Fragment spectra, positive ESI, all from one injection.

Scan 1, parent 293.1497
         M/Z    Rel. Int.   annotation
      70.066         19.4     C4H8N+
      72.082         28.4    C4H10N+
      81.034         42.1     C5H5O+
      86.097         15.4    C5H12N+
     107.050        100.0     C7H7O+
     116.071         86.2  C5H10NO2+
     121.065         14.1     C8H9O+
     127.039         17.3    C6H7O3+
     149.024         55.4    C8H5O3+
     168.102         26.1  C9H14NO2+
     187.108         96.1 C8H15N2O3+
     230.139         14.3
     276.143         29.4
     293.150         59.0 C15H21N2O4+ precursor
ID: Tentative composition C15H21N2O4+. RT = 2.0 min.
Possible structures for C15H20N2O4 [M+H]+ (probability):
CC(NCc1ccccc1O)C(=O)N1CCCC1C(=O)O 0.10
not listed 0.90

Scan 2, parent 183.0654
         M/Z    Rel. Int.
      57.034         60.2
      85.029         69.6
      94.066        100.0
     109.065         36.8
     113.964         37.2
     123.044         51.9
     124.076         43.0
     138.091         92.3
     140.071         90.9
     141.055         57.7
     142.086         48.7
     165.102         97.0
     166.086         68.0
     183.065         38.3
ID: Losses from the precursor: C2H2O to 141.055, C2H4O2 to 123.044, C2H2O3 to 109.065. Small ions: 141.055 C7H9O3+, 123.044 C7H7O2+, 109.065 C7H9O+, 85.029 C4H5O2+. No formula scored well. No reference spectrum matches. RT = 2.1 min

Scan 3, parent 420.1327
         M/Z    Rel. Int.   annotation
      70.066         23.3     C4H8N+
     100.022          9.2    C4H6NS+
     107.049          6.1     C7H7O+
     137.060        100.0    C8H9O2+
     138.064          9.7
     146.027         19.5  C5H8NO2S+
     181.097          4.9
     188.038          9.3 C7H10NO3S+
     213.124         24.7
     248.059         13.1 C9H14NO5S+
     258.170          5.6
     266.070         58.6 C9H16NO6S+
     267.072          6.2
     420.132          5.5 C17H26NO9S+ precursor
ID: C17H26NO9S+; most likely C17H25NO9S as [M+H]+. No structure assigned. RT = 2.1 min

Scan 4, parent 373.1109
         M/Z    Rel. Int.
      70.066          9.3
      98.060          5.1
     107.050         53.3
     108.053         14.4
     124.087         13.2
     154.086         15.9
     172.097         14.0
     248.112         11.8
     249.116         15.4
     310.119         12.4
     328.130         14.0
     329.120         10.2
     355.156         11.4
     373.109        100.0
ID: Small ions: 154.086 C8H12NO2+, 124.087 C6H10N3+, 107.050 C7H7O+, 98.060 C5H8NO+, 70.066 C4H8N+. No formula scored well. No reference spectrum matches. RT = 2.0 min

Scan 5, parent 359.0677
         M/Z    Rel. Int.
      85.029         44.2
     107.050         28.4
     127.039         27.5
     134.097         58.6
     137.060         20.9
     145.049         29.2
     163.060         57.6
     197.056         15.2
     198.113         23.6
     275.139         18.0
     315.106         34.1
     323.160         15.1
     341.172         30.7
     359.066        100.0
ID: Small ions: 134.097 C9H12N+, 127.039 C6H7O3+, 107.050 C7H7O+, 85.029 C4H5O2+. Tentative formulas, best first: C15H16N2NaO5S+ 0.16. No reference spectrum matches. RT = 2.0 min

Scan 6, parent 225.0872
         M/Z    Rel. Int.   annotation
      70.066         22.7     C4H8N+
      84.045         15.7    C4H6NO+
     106.066         23.5     C7H8N+
     125.060         13.3    C7H9O2+
     130.050         13.1 C5H8NO3+ (loss of C5H5NO)
     134.060         38.1 C8H8NO+ (loss of C2H5NO3)
     136.076         17.7 C8H10NO+ (loss of C2H3NO3)
     139.039         12.7 C7H7O3+ (loss of C3H6N2O)
     152.071         19.7 C8H10NO2+ (loss of C2H3NO2)
     163.112         22.5
     180.066        100.0 C9H10NO3+ (loss of CH3NO)
     180.101         18.1
     208.061         22.7 C10H10NO4+ (loss of NH3)
     208.097         36.4
ID: C10H13N2O4+; most likely C10H12N2O4 as [M+H]+. No structure assigned. RT = 2.1 min.
Possible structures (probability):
NC(=O)CCC(C(=O)O)n1cccc1C=O as [M+H]+ (in silico) 0.10
C#CCC(NC(=O)CCC(N)C(=O)O)C(=O)O as [M+H-H2O]+ 0.04
not listed 0.86

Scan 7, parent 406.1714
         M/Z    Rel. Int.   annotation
      70.066         16.0
      85.029          8.5    C4H5O2+
      86.097         17.7
     107.050        100.0     C7H7O+
     120.081         15.3
     121.040         23.9
     121.065         57.7     C8H9O+
     123.044         24.6    C7H7O2+
     137.060         19.1    C8H9O2+
     167.070         71.0   C9H11O3+
     177.055         35.1   C10H9O3+
     209.081         17.5
     227.092         70.5  C11H15O5+
     300.143         29.2
ID: C17H28NO10+; most likely C17H24O10 as [M+NH4]+. No structure assigned. RT = 2.0 min

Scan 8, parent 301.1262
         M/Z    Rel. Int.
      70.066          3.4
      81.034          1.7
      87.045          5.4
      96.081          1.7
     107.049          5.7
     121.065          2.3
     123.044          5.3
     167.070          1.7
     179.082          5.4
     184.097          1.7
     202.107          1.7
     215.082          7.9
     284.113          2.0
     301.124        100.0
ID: Small ions: 123.044 C7H7O2+, 121.065 C8H9O+, 107.049 C7H7O+, 96.081 C6H10N+, 87.045 C4H7O2+, 81.034 C5H5O+, 70.066 C4H8N+. No formula scored well. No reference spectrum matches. RT = 2.1 min

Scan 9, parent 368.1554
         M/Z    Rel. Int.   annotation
      70.066         19.8     C4H8N+
      81.034          8.7     C5H5O+
      84.082        100.0    C5H10N+
      85.029         31.6    C4H5O2+
      97.029         19.0    C5H5O2+
     101.024         15.3    C4H5O3+
     105.018         14.5    C3H5O4+
     107.050         44.2     C7H7O+
     116.071          8.6  C5H10NO2+
     127.039         32.1    C6H7O3+
     129.102          8.9
     130.087         21.4  C6H12NO2+
     145.050         17.3    C6H9O4+
     147.113         20.5
ID: Tentative composition C14H26NO10+. RT = 2.0 min

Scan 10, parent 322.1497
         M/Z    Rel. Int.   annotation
      56.050         64.3     C3H6N+
      70.066         32.8     C4H8N+
      85.029         26.7    C4H5O2+
      98.061         47.9    C5H8NO+
     107.050        100.0     C7H7O+
     116.071         68.3  C5H10NO2+
     125.060         30.4    C7H9O2+
     137.060         28.0    C8H9O2+
     142.086         47.5  C7H12NO2+
     143.071         24.9   C7H11O3+
     144.066         44.8  C6H10NO3+
     160.097         58.2  C7H14NO3+
     217.119         77.4
     304.176         27.2
ID: Tentative composition C13H24NO8+. RT = 1.9 min

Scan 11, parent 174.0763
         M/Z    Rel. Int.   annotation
      70.066         20.9     C4H8N+
      72.045         13.4    C3H6NO+
      84.045         16.9 C4H6NO+ (loss of C3H6O3)
      84.082         25.5 C5H10N+ (loss of C2H2O4)
      87.045         37.5 C4H7O2+ (loss of C3H5NO2)
      88.076         13.4 C4H10NO+ (loss of C3H2O3)
      98.985         37.6
     110.061         31.2 C6H8NO+ (loss of CH2O2 + H2O)
     114.092         24.9
     128.071         36.8 C6H10NO2+ (loss of CH2O2)
     130.087         17.0 C6H12NO2+ (loss of CO2)
     132.102         20.3
     156.102         29.2
     174.077        100.0 C7H12NO4+ precursor
ID: The ion is C7H12NO4+. RT = 2.0 min

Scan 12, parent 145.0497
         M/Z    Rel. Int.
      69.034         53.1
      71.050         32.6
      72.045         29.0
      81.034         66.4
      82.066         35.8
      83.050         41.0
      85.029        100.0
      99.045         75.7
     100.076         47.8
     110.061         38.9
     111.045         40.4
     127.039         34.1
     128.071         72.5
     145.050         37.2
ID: Losses from the precursor: H2O to 127.039, CH2O2 to 99.045, C2H4O2 to 85.029, CH2O2 + H2O to 81.034. Small ions: 127.039 C6H7O3+, 111.045 C6H7O2+, 110.061 C6H8NO+, 99.045 C5H7O2+, 85.029 C4H5O2+, 83.050 C5H7O+, 82.066 C5H8N+, 81.034 C5H5O+, 72.045 C3H6NO+. No formula scored well. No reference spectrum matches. RT = 2.0 min

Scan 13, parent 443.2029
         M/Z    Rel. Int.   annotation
      69.034          2.8
      70.066          3.4
      72.081          1.4
      85.029          3.6
      86.097          2.4
      97.029          2.3
     109.029          1.3
     127.040          2.4
     147.092         41.8   C9H11N2+
     148.095          5.2
     281.150        100.0 C14H21N2O4+
     282.153         17.6
     346.137          2.6
     443.203         69.4 C20H31N2O9+ precursor
ID: Tentative composition C20H31N2O9+. RT = 2.1 min

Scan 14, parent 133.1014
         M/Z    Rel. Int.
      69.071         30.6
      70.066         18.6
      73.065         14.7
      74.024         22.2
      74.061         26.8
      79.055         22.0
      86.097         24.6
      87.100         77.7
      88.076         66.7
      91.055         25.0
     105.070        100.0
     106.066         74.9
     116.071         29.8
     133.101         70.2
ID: Losses from the precursor: C2H4 to 105.070, C3H6 to 91.055. Small ions: 105.070 C8H9+, 91.055 C7H7+, 79.055 C6H7+. No formula scored well. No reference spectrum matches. RT = 2.1 min

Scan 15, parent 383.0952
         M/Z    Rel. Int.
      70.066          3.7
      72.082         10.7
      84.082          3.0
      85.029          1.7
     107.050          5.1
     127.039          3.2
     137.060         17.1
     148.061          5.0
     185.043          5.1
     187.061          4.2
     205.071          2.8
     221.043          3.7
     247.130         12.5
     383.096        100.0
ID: Losses from the precursor: C6H10O5 to 221.043. Small ions: 148.061 C5H10NO4+, 127.039 C6H7O3+, 107.050 C7H7O+, 85.029 C4H5O2+, 84.082 C5H10N+, 70.066 C4H8N+. No formula scored well. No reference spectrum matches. RT = 1.9 min

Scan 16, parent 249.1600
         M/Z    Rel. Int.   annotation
      85.029          3.5
      98.061          8.2    C5H8NO+
     104.053          6.1
     107.050         76.4     C7H7O+
     108.053          6.2
     123.092          3.5
     126.092        100.0   C7H12NO+
     127.039          3.1
     127.095          7.3
     143.118         66.7  C7H15N2O+
     144.122          5.9
     172.087          3.0
     232.155          7.3
     249.161         23.7 C14H21N2O2+ precursor
ID: C14H21N2O2+; most likely C14H20N2O2 as [M+H]+. No structure assigned. RT = 2.0 min

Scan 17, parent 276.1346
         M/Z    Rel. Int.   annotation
      70.066        100.0     C4H8N+
     107.050         16.6     C7H7O+
     123.045         21.4    C7H7O2+
     136.076         22.8   C8H10NO+
     138.055         19.2   C7H8NO2+
     139.123         11.5   C8H15N2+
     152.071         12.3  C8H10NO2+
     152.083         15.2  C7H10N3O+
     154.087         33.2  C8H12NO2+
     161.071         10.1   C9H9N2O+
     230.139          9.9
     258.124         85.3 C14H16N3O2+ (loss of H2O)
     259.130         12.3
     276.137         55.8 C14H18N3O3+ precursor
ID: Tentative composition C14H18N3O3+. The call may need more than this one scan. RT = 1.9 min.
Possible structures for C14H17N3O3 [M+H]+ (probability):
Alanyl-tryptophan, CC(N)C(=O)NC(Cc1c[nH]c2ccccc12)C(=O)O 0.30
not listed 0.70

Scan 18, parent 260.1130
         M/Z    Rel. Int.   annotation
      70.066         36.7     C4H8N+
      81.034         57.5     C5H5O+
      84.045         57.3    C4H6NO+
      84.081         40.2    C5H10N+
      86.097         78.7    C5H12N+
     102.055         34.4   C4H8NO2+
     107.050         76.0     C7H7O+
     132.102         27.2  C6H14NO2+
     137.060        100.0    C8H9O2+
     149.024         42.3    C8H5O3+
     214.143         31.3
     242.102         49.8
     243.113         20.8
     260.114         57.8 C11H18NO6+ precursor
ID: C11H18NO6+; most likely C11H17NO6 as [M+H]+. No structure assigned. RT = 2.1 min.
Possible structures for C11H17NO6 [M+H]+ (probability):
CC(=O)CCCC(=O)NC(CCC(=O)O)C(=O)O (in silico) 0.05
Proacacipetalin, C=C(C)C(C#N)OC1OC(CO)C(O)C(O)C1O 0.05
not listed 0.90

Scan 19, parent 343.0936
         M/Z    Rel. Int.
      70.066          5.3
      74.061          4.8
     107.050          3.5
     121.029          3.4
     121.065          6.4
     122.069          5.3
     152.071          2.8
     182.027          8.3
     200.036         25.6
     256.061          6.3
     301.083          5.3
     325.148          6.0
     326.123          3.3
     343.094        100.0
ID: Small ions: 152.071 C8H10NO2+, 121.065 C8H9O+, 107.050 C7H7O+, 70.066 C4H8N+. No formula scored well. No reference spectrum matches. RT = 2.0 min

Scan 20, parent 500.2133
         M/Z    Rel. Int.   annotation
     122.037          1.0
     137.060        100.0    C8H9O2+
     138.064         11.2
     142.087          1.1
     179.071          3.3
     273.113          4.0  C16H17O4+
     285.112          2.7
     303.124          9.3  C17H19O5+
     304.126          2.7
     339.104          3.4
ID: [M+NH4]+ of C23H30O11; a weak lead is COc1cc(C(CO)C(O)c2ccc(OC3OC(CO)C(O)C(O)C3O)c(OC)c2)ccc1O or something close to it. RT = 2.1 min.
Possible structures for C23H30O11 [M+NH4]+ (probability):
Hovetrichoside A, COc1cc(C(CO)C(OC2OC(CO)C(O)C(O)C2O)c2ccc(O)c(OC)c2)ccc1O 0.12
COc1cc(C(CO)C(O)c2ccc(OC3OC(CO)C(O)C(O)C3O)c(OC)c2)ccc1O 0.11
not listed 0.77

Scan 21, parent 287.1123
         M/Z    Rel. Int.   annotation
      70.066          2.5
      84.081          3.3
      85.029          3.4
      93.070          2.7
     107.050        100.0     C7H7O+
     108.053         12.4
     120.081          4.9
     126.055          3.3
     166.086          2.9
     200.092          3.0
     228.086          2.5
     246.098          6.6
     270.097          4.5
     287.109         12.9
ID: C13H19O7+; most likely C13H18O7 as [M+H]+. No structure assigned. RT = 2.0 min.
Possible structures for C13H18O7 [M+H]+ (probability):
Salicin, OCc1ccccc1OC1OC(CO)C(O)C(O)C1O 0.25
Gastrodin, OCc1ccc(OC2OC(CO)C(O)C(O)C2O)cc1 0.04
not listed 0.71

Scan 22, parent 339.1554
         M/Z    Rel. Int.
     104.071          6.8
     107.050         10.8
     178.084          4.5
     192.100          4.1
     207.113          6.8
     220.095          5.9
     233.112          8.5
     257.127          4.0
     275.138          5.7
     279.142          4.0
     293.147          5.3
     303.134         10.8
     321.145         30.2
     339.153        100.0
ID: Losses from the precursor: H2O to 321.145, 2 H2O to 303.134, C5H8O4 to 207.113. Small ions: 107.050 C7H7O+, 104.071 C4H10NO2+. No formula scored well. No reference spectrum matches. RT = 2.1 min

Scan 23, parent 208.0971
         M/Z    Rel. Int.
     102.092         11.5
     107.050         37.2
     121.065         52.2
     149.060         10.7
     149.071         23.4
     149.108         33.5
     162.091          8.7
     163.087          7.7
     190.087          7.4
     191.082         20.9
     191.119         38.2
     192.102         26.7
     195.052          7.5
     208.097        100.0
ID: The ion is C11H14NO3+. RT = 1.9 min

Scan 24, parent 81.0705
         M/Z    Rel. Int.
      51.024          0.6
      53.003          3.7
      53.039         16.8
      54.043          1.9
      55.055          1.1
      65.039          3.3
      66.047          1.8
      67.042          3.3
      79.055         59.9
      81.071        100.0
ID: Losses from the precursor: C2H4 to 53.039. Small ions: 79.055 C6H7+. No formula scored well. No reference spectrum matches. RT = 2.0 min

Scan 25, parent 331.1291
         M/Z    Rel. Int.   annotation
      72.082         13.1    C4H10N+
      84.081          7.0    C5H10N+
      86.097         32.9    C5H12N+
      98.985         41.0
     107.050         31.9     C7H7O+
     108.081         24.0    C7H10N+
     152.071         25.0  C8H10NO2+
     170.081          7.9  C8H12NO3+
     173.045          7.0    C7H9O5+
     185.165          8.4
     195.092         17.2  C13H11N2+
     213.160         14.6
     314.122          8.7
     331.130        100.0 C17H19N2O5+ precursor
ID: The ion is C17H19N2O5+. This ion alone may not settle the call. RT = 2.0 min

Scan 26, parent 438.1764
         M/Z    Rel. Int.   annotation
     107.050        100.0     C7H7O+
     108.053          7.7
     108.081         58.8    C7H10N+
     109.085          4.4
     134.060          3.4
     136.076          9.8   C8H10NO+
     152.071         43.2  C8H10NO2+
     153.075          3.6
     170.082          6.2  C8H12NO3+
     314.124         24.1 C14H20NO7+
     315.127          3.9
     332.135         63.6 C14H22NO8+
     333.138         10.5
     438.177         42.4 C21H28NO9+ precursor
ID: Tentative composition C21H28NO9+. RT = 2.0 min

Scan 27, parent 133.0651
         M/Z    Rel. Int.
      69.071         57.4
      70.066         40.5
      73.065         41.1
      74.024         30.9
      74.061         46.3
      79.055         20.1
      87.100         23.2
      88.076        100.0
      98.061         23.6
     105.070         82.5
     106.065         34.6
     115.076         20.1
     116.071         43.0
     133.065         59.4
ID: Losses from the precursor: CO to 105.070. Small ions: 105.070 C8H9+, 79.055 C6H7+, 70.066 C4H8N+. No formula scored well. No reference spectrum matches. RT = 2.0 min

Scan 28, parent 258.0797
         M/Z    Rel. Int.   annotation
      70.066         13.3     C4H8N+
     107.050          3.3
     112.088          5.1
     114.092          3.6
     115.039          5.5    C5H7O3+
     116.071          3.6
     123.045          6.2    C7H7O2+
     136.062         28.1
     137.060        100.0    C8H9O2+
     138.063         10.1
     151.123          3.3
     158.093          8.7
     175.119          6.0
     200.129          4.8
ID: Likely COc1cc(CNC(CS)C(=O)O)ccc1O or a close isomer (C11H15NO4S, [M+H]+). Class: Carboxylic acids and derivatives. RT = 2.1 min.
Possible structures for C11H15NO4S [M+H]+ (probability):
COc1cc(CNC(CS)C(=O)O)ccc1O 0.34
not listed 0.66

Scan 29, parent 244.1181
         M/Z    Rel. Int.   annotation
      69.034          5.5     C4H5O+
      84.081         55.1    C5H10N+
      86.097         21.4    C5H12N+
     125.108         33.2
     126.092        100.0   C7H12NO+
     127.040          7.0    C6H7O3+
     128.082         10.0
     140.107         15.9   C8H14NO+
     168.102          7.5 C9H14NO2+ (loss of C2H4O3)
     186.113         14.3 C9H16NO3+ (loss of C2H2O2)
     189.124         11.7
     226.106          7.7
     227.139          7.0
     244.118          9.0 C11H18NO5+ precursor
ID: C11H18NO5+; most likely C11H17NO5 as [M+H]+. No structure assigned. Class: Carboxylic acids and derivatives. RT = 2.1 min

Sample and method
Organism: Cyrtopodium glutiniferum
Instrument: Q Exactive Plus
Preparation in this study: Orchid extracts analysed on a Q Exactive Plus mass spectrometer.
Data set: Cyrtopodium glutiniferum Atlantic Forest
